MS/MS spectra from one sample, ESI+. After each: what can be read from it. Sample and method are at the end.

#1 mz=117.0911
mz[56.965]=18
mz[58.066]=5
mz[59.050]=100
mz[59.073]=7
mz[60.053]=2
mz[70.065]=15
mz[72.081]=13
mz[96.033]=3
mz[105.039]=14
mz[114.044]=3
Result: The ion at 59.050 would be the monomer if this is a proton-bound dimer. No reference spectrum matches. No confident formula. Low-mass fragments fit 72.081 C4H10N+, 70.065 C4H8N+, 59.050 C3H7O+. It comes off at 0.6 min.

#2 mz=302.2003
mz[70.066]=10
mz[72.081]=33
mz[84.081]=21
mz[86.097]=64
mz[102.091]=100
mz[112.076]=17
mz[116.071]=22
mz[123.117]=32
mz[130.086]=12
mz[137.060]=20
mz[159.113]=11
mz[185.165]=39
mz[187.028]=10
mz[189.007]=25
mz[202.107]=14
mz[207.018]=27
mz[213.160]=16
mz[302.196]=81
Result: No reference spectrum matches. No confident formula. Low-mass fragments fit 123.117 C9H15+, 86.097 C5H12N+, 72.081 C4H10N+. Commonly read as 86.097 (leucine or isoleucine immonium), though other structures fit. It comes off at 0.7 min.

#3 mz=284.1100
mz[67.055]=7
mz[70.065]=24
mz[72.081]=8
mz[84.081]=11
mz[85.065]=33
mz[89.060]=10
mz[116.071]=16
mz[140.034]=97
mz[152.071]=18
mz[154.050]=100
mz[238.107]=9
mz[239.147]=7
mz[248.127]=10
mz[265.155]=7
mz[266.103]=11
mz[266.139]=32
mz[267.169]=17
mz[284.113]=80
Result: Ion formula probably C11H19NNaO6+. This ion alone may not settle the call. It comes off at 0.7 min.

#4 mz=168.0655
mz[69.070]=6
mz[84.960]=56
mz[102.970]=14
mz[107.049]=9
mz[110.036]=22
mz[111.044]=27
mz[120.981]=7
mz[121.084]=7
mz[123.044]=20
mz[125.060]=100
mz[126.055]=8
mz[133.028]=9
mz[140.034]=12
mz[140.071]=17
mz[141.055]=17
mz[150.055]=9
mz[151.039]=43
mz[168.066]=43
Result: Likely formula C8H9NO3 ([M+H]+, ion C8H10NO3+). It comes off at 0.7 min.
Ranked candidates for C8H9NO3 [M+H]+: 4-Hydroxy-3-methoxybenzamide, COc1cc(C(N)=O)ccc1O: 0.11; 3-hydroxy-4-methoxybenzamide, COc1ccc(C(N)=O)cc1O: 0.03; none of these: 0.86

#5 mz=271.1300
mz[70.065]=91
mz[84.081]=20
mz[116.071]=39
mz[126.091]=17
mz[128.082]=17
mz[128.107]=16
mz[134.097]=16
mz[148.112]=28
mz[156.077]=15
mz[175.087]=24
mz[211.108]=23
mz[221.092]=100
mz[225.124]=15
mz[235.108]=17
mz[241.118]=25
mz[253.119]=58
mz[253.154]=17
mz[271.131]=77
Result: Ion formula probably C12H19N2O5+. It comes off at 0.7 min.

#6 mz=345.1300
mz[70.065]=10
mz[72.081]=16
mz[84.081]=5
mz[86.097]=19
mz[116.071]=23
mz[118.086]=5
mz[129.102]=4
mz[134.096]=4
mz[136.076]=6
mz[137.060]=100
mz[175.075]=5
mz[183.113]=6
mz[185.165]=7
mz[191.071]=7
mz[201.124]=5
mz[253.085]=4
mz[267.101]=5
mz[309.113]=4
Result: Likely formula C14H20N2O8 ([M+H]+, ion C14H21N2O8+). This scan alone may not settle the call. It comes off at 0.7 min.
Ranked candidates for C14H20N2O8 [M+H]+: Cc1nc(COC2OC(C(=O)O)C(O)C(O)C2O)c(C)nc1CO: 0.10; none of these: 0.90

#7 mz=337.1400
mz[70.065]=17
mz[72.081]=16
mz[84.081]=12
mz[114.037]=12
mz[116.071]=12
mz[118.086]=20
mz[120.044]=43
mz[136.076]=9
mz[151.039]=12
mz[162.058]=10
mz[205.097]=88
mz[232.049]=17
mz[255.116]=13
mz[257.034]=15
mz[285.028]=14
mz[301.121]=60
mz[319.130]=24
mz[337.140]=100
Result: Ion formula probably C16H21N2O6+. This spectrum alone may not be enough to confirm it. It comes off at 0.7 min.

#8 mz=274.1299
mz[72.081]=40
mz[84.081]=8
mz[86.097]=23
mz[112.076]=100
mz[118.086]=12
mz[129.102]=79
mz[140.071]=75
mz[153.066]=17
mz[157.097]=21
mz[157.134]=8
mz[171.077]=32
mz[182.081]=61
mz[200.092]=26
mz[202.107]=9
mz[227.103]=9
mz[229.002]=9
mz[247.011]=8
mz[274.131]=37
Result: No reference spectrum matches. Ranked ion formulas (unconfirmed): C13H16N5O2+, score 0.36. Low-mass fragments fit 118.086 C5H12NO2+, 86.097 C5H12N+, 72.081 C4H10N+. Commonly read as 86.097 (leucine or isoleucine immonium), though other structures fit. It comes off at 0.7 min.

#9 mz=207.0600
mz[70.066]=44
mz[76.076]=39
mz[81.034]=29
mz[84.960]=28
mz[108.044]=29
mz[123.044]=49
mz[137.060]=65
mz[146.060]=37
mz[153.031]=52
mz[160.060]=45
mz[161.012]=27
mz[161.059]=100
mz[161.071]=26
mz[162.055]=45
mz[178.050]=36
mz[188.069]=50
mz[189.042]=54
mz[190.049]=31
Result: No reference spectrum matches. No confident formula. Low-mass fragments fit 81.034 C5H5O+, 76.076 C3H10NO+. It comes off at 0.7 min.

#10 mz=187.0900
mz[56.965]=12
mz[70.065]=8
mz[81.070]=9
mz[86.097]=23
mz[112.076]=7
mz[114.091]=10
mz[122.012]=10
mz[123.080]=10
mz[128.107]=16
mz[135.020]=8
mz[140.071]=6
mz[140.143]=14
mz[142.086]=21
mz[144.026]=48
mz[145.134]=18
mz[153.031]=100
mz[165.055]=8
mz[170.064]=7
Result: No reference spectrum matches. No confident formula. Low-mass fragments fit 86.097 C5H12N+, 81.070 C6H9+, 70.065 C4H8N+. Commonly read as 86.097 (leucine or isoleucine immonium), though other structures fit. It comes off at 0.7 min.

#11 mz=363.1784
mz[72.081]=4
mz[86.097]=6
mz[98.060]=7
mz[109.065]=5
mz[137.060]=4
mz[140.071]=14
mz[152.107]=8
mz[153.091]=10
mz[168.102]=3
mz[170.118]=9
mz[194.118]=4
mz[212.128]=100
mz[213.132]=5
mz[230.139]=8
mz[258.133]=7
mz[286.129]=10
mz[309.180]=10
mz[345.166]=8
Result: Ion formula probably C20H27O6+. This spectrum alone may not be enough to confirm it. Much of the strong signal is not assigned to this ion. It comes off at 0.9 min.

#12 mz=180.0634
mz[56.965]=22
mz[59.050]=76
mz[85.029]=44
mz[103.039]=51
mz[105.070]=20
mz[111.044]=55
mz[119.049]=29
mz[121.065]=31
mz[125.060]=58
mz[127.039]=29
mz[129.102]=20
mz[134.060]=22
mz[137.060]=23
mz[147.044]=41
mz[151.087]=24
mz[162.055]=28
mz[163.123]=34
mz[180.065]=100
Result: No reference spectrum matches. No confident formula. Low-mass fragments fit 103.039 C4H7O3+, 85.029 C4H5O2+, 59.050 C3H7O+. It comes off at 0.9 min.

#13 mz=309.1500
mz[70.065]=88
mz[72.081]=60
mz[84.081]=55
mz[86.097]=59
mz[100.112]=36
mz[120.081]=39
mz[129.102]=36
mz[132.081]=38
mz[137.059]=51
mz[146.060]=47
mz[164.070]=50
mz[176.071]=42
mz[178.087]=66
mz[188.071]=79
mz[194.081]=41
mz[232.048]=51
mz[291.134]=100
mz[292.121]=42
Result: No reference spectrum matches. No confident formula. Low-mass fragments fit 86.097 C5H12N+, 72.081 C4H10N+, 70.065 C4H8N+. Commonly read as 86.097 (leucine or isoleucine immonium), 70.065 (proline immonium), though other structures fit. It comes off at 1.0 min.

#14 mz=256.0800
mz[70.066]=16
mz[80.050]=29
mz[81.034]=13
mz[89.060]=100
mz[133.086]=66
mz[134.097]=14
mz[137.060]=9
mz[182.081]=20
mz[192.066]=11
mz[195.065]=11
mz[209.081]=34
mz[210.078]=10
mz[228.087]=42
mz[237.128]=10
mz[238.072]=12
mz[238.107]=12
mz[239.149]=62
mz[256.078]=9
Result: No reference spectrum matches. No confident formula. Low-mass fragments fit 89.060 C4H9O2+, 80.050 C5H6N+, 70.066 C4H8N+. Commonly read as 89.060 (polyethylene glycol unit), 70.066 (proline immonium), though other structures fit. It comes off at 1.0 min.

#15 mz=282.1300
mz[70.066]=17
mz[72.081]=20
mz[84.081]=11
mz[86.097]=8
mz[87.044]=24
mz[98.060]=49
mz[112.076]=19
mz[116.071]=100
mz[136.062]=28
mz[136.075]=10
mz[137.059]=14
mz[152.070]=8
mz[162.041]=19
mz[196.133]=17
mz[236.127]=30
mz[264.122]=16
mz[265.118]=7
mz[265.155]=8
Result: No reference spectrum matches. Ranked ion formulas (unconfirmed): C9H20N3O7+, score 0.11. Low-mass fragments fit 116.071 C5H10NO2+, 87.044 C4H7O2+, 72.081 C4H10N+. It comes off at 1.0 min.

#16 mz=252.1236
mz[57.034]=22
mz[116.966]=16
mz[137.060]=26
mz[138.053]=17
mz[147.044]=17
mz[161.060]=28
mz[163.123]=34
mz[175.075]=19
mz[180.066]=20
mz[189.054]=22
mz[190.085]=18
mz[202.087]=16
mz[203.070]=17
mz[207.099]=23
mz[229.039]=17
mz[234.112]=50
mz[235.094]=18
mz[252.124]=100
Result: Ion formula probably C13H18NO4+. It comes off at 1.1 min.

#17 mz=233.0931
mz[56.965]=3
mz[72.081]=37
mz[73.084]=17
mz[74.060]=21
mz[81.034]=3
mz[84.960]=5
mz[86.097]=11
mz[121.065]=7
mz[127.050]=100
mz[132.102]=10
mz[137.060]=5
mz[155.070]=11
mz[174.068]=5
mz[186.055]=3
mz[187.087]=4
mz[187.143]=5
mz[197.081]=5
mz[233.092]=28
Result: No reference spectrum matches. Ranked ion formulas (unconfirmed): C12H13N2O3+, score 0.54. If right, neutral C12H12N2O3, [M+H]+. Low-mass fragments fit 127.050 C5H7N2O2+, 74.060 C3H8NO+. It comes off at 1.2 min.

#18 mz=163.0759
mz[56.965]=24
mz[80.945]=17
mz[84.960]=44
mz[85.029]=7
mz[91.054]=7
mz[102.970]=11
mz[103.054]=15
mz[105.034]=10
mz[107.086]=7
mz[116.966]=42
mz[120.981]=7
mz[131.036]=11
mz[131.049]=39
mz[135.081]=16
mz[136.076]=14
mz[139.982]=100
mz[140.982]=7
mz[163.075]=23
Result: Ion formula C10H11O2+; adduct and structure open. Much of the strong signal is not assigned to this ion. It comes off at 1.2 min.

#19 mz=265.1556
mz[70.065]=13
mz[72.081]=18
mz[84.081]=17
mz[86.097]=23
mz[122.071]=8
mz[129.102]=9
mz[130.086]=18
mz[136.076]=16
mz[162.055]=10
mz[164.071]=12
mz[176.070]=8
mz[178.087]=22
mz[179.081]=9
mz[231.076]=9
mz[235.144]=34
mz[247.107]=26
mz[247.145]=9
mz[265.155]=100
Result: Ion formula probably C14H21N2O3+. It comes off at 1.2 min.

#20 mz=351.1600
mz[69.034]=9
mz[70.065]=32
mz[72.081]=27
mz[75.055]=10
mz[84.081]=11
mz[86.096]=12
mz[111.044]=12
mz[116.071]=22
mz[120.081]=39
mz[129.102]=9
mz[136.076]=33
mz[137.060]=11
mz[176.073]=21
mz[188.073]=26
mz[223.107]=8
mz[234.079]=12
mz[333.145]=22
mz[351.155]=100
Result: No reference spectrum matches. No confident formula. Low-mass fragments fit 120.081 C8H10N+, 72.081 C4H10N+, 70.065 C4H8N+. Commonly read as 120.081 (phenylalanine immonium), 70.065 (proline immonium), though other structures fit. It comes off at 1.2 min.

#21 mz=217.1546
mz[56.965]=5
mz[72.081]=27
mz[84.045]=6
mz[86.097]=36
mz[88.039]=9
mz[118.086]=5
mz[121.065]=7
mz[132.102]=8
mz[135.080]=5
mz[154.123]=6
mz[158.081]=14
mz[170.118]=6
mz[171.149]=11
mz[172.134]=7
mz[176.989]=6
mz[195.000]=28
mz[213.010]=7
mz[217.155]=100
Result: Likely formula C10H20N2O3 ([M+H]+, ion C10H21N2O3+). It comes off at 1.2 min.
Ranked candidates for C10H20N2O3 [M+H]+: 2-(3-aminobutanoylamino)-3-methylpentanoic acid, CCC(C)C(NC(=O)CC(C)N)C(=O)O: 0.09; Valylvaline, CC(C)C(N)C(=O)NC(C(=O)O)C(C)C: 0.04; none of these: 0.87

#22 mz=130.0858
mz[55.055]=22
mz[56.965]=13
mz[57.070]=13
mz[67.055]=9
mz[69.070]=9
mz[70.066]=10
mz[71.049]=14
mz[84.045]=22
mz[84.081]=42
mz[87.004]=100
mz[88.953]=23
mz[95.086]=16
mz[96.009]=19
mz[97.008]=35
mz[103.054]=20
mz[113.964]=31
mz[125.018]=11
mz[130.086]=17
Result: Ion formula C6H12NO2+; adduct and structure open. May be an in-source fragment. It comes off at 1.3 min.

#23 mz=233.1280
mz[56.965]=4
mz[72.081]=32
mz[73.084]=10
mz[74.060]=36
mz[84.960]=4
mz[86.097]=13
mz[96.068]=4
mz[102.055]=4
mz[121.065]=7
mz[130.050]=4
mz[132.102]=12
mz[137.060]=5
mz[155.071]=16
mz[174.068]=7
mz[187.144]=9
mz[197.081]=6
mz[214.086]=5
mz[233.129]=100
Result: Ion formula probably C13H17N2O2+. This scan alone may not settle the call. It comes off at 1.3 min.

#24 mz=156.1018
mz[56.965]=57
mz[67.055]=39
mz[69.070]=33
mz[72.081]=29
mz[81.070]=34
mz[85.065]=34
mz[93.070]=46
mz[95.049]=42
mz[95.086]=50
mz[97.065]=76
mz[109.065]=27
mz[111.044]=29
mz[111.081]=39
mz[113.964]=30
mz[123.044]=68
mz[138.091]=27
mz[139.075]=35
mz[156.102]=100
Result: Likely formula C8H13NO2 ([M+H]+, ion C8H14NO2+). It comes off at 1.3 min.

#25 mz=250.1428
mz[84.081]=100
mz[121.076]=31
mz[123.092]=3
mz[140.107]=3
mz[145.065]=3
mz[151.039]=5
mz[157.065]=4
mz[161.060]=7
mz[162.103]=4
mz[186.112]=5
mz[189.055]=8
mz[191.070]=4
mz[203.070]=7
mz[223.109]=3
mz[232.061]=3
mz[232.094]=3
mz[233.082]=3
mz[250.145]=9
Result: Ion formula probably C14H20NO3+. It comes off at 1.4 min.

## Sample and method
Species: Homo sapiens
Mass spectrometer: Q Exactive
Clinical group: healthy
Method: C18 positive ESI, Q Exactive
Material: feces
Extract: ethanol-water (9:1)
Dataset: Amerindians UrbanizationGradient
